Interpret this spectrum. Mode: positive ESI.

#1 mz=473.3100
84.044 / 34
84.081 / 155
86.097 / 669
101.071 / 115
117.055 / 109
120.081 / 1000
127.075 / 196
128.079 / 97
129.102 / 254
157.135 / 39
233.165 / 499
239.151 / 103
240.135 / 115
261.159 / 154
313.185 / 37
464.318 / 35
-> Fragments with one fitting formula: 120.081 C8H10N+, 117.055 C5H9O3+, 101.071 C4H9N2O+, 86.097 C5H12N+, 84.081 C5H10N+. Elutes at 5.8 min.

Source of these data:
Species: Pseudo-nitzschia multiseries
MS platform: Q-Exactive
Sample metadata: extract: unfiltered; material: culture dissolved organic matter
Study: Pseudonitzschia Metabolomes
